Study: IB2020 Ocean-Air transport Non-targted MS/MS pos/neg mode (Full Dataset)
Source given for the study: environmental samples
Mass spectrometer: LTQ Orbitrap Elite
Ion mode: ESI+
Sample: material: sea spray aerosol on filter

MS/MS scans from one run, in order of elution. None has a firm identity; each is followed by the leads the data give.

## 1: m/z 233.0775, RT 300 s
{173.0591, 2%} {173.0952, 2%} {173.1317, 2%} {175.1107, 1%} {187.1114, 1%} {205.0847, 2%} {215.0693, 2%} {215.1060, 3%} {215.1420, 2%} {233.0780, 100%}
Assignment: Ion formula C11H14NaO4+; adduct and structure open. This ion alone may not settle the call.

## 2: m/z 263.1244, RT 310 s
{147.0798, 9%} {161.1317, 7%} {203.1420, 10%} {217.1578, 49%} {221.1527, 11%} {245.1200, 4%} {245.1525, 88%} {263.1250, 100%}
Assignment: Tentative composition C13H20NaO4+. This ion alone may not settle the call.

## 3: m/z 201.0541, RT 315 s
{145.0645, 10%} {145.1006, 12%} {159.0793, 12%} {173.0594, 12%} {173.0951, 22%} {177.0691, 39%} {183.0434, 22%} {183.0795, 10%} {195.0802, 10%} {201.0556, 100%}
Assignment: Mass differences fit H2O to 183.0434, CO to 173.0594.

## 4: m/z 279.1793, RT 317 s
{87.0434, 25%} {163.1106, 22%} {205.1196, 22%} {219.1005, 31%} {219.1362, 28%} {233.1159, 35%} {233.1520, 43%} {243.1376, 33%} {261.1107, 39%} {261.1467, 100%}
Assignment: Ion formula C13H27O6+; adduct and structure open. A better scan would help confirm this.

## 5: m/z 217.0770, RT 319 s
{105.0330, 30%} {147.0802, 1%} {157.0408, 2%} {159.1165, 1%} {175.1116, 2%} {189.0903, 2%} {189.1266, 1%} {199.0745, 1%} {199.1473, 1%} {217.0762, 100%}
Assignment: Tentative composition C13H14OP+. The call may need more than this one scan.

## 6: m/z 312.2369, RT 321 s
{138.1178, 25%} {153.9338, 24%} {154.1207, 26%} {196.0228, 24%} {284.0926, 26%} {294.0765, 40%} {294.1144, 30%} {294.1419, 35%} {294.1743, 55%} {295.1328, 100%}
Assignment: Ion formula C14H34NO6+; adduct and structure open. A better scan would help confirm this.

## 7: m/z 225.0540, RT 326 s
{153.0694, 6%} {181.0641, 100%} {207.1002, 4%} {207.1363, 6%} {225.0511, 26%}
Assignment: Tentatively Diphenic acid, O=C(O)c1ccccc1-c1ccccc1C(=O)O (C14H10O4, [M+H-H2O]+).
Fragment ions: 153.0694: C12H9+ (loss of C2O3); 181.0641: C13H9O+ (loss of CO2); 225.0511: precursor
Possible structures (probability): Diphenic acid, O=C(O)c1ccccc1-c1ccccc1C(=O)O as [M+H-H2O]+, p=60%; benzo[d][2]benzoxepine-5,7-dione, O=c1oc(=O)c2ccccc2c2ccccc12 as [M+H]+, p=4%; none of these, p=36%

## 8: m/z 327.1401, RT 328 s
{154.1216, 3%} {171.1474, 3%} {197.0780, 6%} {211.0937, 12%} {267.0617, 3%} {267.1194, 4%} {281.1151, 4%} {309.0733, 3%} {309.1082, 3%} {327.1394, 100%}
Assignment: Tentative composition C14H24NaO7+.
Fragment ions: 197.0780: C8H14NaO4+; 211.0937: C9H16NaO4+; 267.1194: C12H20NaO5+ (loss of C2H4O2); 327.1394: precursor

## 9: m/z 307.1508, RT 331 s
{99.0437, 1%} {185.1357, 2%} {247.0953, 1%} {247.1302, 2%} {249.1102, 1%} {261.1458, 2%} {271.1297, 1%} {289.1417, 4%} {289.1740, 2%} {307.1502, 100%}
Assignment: Tentative composition C15H24NaO5+. May be an in-source fragment.

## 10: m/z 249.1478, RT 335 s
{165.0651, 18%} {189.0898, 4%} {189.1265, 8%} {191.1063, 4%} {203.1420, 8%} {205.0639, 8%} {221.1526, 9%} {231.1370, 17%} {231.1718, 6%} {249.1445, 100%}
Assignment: Mass differences fit H2O to 231.1370, CO to 221.1526, CH2O2 to 203.1420, C2H4O2 to 189.1265.

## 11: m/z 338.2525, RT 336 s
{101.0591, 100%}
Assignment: Tentative composition C16H36NO6+.
Fragment ions: 101.0591: C5H9O2+

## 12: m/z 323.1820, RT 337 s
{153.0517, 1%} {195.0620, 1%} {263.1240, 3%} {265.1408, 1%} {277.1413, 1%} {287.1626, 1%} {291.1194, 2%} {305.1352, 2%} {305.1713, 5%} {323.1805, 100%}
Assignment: Tentative composition C16H28NaO5+. This ion alone may not settle the call.
Fragment ions: 153.0517: C6H10NaO3+; 195.0620: C8H12NaO4+; 263.1240: C13H20NaO4+ (loss of C3H8O); 265.1408: C13H22NaO4+ (loss of C3H6O); 305.1713: C16H26NaO4+ (loss of H2O); 323.1805: precursor

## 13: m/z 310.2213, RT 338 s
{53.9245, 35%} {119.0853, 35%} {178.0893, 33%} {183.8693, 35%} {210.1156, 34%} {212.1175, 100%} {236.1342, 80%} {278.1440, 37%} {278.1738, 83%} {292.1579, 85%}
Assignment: Tentative composition C14H32NO6+. This ion alone may not settle the call.

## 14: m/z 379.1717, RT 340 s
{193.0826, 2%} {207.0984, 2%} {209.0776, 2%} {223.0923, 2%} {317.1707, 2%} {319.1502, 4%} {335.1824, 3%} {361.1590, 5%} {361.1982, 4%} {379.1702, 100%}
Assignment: Likely formula C18H28O7 ([M+Na]+, ion C18H28NaO7+).
Fragment ions: 193.0826: C9H14NaO3+; 207.0984: C10H16NaO3+; 209.0776: C9H14NaO4+; 223.0923: C10H16NaO4+; 317.1707: C17H26NaO4+ (loss of CH2O3); 319.1502: C16H24NaO5+ (loss of C2H4O2); 335.1824: C17H28NaO5+ (loss of CO2); 379.1702: precursor

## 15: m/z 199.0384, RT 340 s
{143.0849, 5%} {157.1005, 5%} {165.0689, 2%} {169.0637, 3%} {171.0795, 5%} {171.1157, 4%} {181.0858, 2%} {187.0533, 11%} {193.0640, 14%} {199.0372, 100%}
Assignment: Not annotated.

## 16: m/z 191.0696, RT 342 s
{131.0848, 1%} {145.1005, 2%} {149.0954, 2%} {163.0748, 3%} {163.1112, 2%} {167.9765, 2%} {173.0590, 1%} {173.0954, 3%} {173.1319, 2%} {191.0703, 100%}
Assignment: Tentative composition C11H11O3+.

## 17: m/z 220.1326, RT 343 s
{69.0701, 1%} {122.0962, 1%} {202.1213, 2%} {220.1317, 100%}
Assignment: Likely formula C13H17NO2 ([M+H]+, ion C13H18NO2+).
Fragment ions: 69.0701: C5H9+; 122.0962: C8H12N+ (loss of C5H6O2); 202.1213: C13H16NO+ (loss of H2O); 220.1317: precursor

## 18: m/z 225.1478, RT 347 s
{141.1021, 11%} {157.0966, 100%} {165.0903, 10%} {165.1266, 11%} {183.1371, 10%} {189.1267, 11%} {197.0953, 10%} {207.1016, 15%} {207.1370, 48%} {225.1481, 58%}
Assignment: Ion formula C13H21O3+; adduct and structure open. A better scan would help confirm this.

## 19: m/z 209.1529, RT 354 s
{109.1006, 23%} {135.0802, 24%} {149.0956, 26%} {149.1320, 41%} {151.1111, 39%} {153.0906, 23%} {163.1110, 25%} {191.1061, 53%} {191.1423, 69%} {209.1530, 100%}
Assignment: Likely formula C13H20O2 ([M+H]+, ion C13H21O2+).
Fragment ions: 109.1006: C8H13+; 135.0802: C9H11O+ (loss of C4H10O); 149.0956: C10H13O+ (loss of C3H8O); 149.1320: C11H17+ (loss of C2H4O2); 151.1111: C10H15O+ (loss of C3H6O); 153.0906: C9H13O2+ (loss of C4H8); 163.1110: C11H15O+ (loss of C2H6O); 191.1423: C13H19O+ (loss of H2O); 209.1530: precursor
Possible structures for C13H20O2 [M+H]+ (probability): CC(=O)C=CC12OC1(C)CCCC2(C)C, p=7%; CC1=CC(=O)CC(C)(C)C1=CCC(C)O, p=4%; none of these, p=89%

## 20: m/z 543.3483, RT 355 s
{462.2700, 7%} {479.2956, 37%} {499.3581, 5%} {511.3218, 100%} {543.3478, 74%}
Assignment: Mass differences fit CH4O to 511.3218.

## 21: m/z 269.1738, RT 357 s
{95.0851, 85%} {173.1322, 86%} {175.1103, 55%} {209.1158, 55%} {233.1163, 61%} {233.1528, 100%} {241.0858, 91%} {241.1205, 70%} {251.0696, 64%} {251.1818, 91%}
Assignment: Likely formula C15H24O4 ([M+H]+, ion C15H25O4+).
Fragment ions: 95.0851: C7H11+; 173.1322: C13H17+ (loss of C2H8O4); 175.1103: C12H15O+ (loss of C3H10O3); 209.1158: C12H17O3+ (loss of C3H8O); 233.1528: C15H21O2+ (loss of 2 H2O)

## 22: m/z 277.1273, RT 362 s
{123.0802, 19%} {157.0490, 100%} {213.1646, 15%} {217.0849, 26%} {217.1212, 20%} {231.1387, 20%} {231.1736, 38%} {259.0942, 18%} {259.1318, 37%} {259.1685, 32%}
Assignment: Tentative composition C12H21O7+. A better scan would help confirm this.

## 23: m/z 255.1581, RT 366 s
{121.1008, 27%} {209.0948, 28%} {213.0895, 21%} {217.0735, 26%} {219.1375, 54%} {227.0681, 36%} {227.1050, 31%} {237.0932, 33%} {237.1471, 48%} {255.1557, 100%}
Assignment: Likely formula C14H22O4 ([M+H]+, ion C14H23O4+).
Fragment ions: 121.1008: C9H13+; 219.1375: C14H19O2+ (loss of 2 H2O); 237.1471: C14H21O3+ (loss of H2O); 255.1557: precursor

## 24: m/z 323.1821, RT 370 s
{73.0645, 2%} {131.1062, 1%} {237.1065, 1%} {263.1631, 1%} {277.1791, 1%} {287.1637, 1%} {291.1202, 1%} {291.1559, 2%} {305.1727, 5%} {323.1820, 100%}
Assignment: Tentative composition C16H28NaO5+. A better scan would help confirm this.
Fragment ions: 73.0645: C4H9O+; 131.1062: C7H15O2+; 263.1631: C16H23O3+ (loss of H5NaO2); 291.1559: C15H24NaO4+ (loss of CH4O); 323.1820: precursor

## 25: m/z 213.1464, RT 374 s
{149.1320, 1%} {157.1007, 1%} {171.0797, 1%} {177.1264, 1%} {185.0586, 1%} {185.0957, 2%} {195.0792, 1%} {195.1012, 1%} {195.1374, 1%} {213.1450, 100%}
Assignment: Mass differences fit 2 H2O to 177.1264. Fragments with one fitting formula: 149.1320 C11H17+.

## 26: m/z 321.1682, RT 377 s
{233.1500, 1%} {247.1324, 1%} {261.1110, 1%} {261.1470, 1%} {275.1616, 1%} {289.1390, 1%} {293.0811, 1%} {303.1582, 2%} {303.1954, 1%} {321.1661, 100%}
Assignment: Mass differences fit H2O to 303.1582, CH2O2 to 275.1616, C2H4O2 to 261.1470.

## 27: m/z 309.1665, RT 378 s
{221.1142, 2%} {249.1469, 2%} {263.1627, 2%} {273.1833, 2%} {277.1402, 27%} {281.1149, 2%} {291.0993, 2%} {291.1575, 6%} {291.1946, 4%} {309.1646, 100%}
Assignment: Tentative composition C15H26NaO5+.
Fragment ions: 221.1142: C11H18NaO3+ (loss of C4H8O2); 249.1469: C15H21O3+ (loss of H5NaO2); 277.1402: C14H22NaO4+ (loss of CH4O); 309.1646: precursor

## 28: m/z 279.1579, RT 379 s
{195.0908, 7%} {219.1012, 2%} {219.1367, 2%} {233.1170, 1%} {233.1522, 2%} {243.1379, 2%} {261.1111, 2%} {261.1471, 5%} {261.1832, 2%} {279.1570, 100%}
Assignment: Ion formula C16H23O4+; adduct and structure open. A better scan would help confirm this.
Fragment ions: 219.1012: C13H15O3+ (loss of C3H8O); 219.1367: C14H19O2+ (loss of C2H4O2); 233.1170: C14H17O3+ (loss of C2H6O); 233.1522: C15H21O2+ (loss of CH2O2); 243.1379: C16H19O2+ (loss of 2 H2O); 261.1471: C16H21O3+ (loss of H2O); 279.1570: precursor

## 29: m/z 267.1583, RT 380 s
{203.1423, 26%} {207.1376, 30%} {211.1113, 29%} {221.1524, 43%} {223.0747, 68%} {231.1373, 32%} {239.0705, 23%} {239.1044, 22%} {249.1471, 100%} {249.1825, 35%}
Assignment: Mass differences fit H2O to 249.1471, 2 H2O to 231.1373, CH2O2 to 221.1524, C2H4O2 to 207.1376.

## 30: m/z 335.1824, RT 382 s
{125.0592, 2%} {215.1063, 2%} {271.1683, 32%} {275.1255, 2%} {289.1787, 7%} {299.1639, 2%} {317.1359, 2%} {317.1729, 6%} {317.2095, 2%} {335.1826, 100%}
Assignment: Tentative composition C17H28NaO5+. The call may need more than this one scan.
